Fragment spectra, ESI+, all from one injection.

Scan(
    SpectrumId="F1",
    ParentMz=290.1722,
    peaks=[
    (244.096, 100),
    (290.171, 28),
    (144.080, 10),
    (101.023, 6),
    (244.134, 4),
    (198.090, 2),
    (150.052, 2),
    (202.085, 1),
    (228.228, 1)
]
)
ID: The ion is C15H25NNaO3+. Another ion of the same compound would help confirm this. Much of the strong signal is not assigned to this ion. It comes off at 2232 s.

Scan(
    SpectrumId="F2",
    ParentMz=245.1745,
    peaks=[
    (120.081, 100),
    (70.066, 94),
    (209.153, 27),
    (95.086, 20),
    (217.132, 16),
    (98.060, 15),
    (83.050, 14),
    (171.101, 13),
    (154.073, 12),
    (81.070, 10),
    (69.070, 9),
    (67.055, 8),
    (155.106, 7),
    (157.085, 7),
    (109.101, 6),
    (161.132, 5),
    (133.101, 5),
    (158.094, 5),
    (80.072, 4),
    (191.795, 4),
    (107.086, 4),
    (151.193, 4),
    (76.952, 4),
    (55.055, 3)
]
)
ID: Precursor loses 2 H2O to 209.153. Low-mass fragments fit 120.081 C8H10N+, 109.101 C8H13+, 95.086 C7H11+, 83.050 C5H7O+, 81.070 C6H9+, 70.066 C4H8N+, 69.070 C5H9+, 67.055 C5H7+. Commonly read as 120.081 (phenylalanine immonium), 70.066 (proline immonium), though other structures fit. It comes off at 2247 s.

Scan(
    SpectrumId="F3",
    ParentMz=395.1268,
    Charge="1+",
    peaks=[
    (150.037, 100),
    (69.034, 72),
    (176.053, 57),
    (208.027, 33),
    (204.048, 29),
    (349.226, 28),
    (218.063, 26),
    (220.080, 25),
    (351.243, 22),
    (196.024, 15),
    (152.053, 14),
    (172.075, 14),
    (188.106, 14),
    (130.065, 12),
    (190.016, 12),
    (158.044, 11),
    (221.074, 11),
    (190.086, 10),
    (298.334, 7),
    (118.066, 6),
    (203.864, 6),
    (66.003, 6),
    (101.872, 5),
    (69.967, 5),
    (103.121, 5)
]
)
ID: Formula candidates: C18H23N2O6S+ (score 0.15, explains 87%). Low-mass fragments fit 130.065 C9H8N+, 118.066 C8H8N+, 69.034 C4H5O+. It comes off at 2249 s.

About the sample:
Organism or sample type: Streptomyces coelicolor
Instrument: Diones UltiMate 3000
Preparation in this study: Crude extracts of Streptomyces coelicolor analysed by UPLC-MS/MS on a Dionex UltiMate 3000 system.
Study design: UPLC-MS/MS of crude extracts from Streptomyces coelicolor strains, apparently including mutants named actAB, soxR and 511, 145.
Dataset: Streptomyces data August 2019
Repository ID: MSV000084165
